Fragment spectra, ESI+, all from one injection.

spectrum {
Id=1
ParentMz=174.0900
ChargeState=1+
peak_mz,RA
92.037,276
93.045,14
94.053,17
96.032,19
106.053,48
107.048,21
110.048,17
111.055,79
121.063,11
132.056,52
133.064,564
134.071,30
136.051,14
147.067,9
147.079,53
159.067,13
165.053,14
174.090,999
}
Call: Small ions: 134.071 C7H8N3+, 132.056 C7H6N3+. No formula scored well. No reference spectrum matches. Eluted at 13.0 min.

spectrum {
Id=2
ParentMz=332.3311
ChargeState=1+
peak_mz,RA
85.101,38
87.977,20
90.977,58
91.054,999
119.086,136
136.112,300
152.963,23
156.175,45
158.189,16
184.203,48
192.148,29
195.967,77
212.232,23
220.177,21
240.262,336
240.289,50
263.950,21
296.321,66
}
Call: Small ions: 136.112 C9H14N+, 119.086 C9H11+, 91.054 C7H7+. No formula scored well. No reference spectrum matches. Eluted at 13.1 min.

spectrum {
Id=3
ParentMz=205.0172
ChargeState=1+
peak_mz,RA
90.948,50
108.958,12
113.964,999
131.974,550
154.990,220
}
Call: Likely inorganic or metal-containing ion. Eluted at 13.1 min.

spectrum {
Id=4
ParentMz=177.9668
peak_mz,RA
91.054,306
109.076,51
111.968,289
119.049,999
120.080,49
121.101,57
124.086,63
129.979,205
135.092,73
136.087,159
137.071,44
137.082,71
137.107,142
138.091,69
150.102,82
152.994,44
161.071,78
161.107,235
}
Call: No formula scored well. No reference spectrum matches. Eluted at 13.1 min.

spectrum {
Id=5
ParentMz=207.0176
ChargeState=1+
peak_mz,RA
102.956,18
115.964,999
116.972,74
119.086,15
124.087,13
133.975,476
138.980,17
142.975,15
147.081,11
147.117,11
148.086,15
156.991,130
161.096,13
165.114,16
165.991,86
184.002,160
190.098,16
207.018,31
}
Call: Likely inorganic or metal-containing ion. A better scan would help confirm this. Eluted at 13.1 min.

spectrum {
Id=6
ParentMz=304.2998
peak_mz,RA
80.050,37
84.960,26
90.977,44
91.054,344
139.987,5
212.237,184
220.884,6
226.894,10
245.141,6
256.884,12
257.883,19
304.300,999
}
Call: Tentatively Benzododecinium, CCCCCCCCCCCC[N+](C)(C)Cc1ccccc1 or a related isomer (C21H38N, [M]+). Class: Benzene and substituted derivatives. Eluted at 13.1 min.
Structure candidates for C21H38N [M]+, most likely first: Benzododecinium, CCCCCCCCCCCC[N+](C)(C)Cc1ccccc1 (61%); not listed (39%)

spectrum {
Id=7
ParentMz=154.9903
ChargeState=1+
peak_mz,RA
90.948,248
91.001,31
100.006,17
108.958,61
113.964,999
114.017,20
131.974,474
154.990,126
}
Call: Likely inorganic or metal-containing ion. Eluted at 13.1 min.

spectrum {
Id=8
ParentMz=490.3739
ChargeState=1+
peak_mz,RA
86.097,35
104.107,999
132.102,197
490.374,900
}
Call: [M+H]+ of C26H51NO7; probably LDGCC 16:0, CCCCCCCCCCCCCCCC(=O)OCC(O)COC(OCC[N+](C)(C)C)C(=O)[O-] or a near isomer. Eluted at 13.0 min.
Structure candidates for C26H51NO7 [M+H]+, most likely first: LDGCC 16:0, CCCCCCCCCCCCCCCC(=O)OCC(O)COC(OCC[N+](C)(C)C)C(=O)[O-] (84%); not listed (16%)

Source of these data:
Source given for the study: environmental samples
Acquired on: Q Exactive
Study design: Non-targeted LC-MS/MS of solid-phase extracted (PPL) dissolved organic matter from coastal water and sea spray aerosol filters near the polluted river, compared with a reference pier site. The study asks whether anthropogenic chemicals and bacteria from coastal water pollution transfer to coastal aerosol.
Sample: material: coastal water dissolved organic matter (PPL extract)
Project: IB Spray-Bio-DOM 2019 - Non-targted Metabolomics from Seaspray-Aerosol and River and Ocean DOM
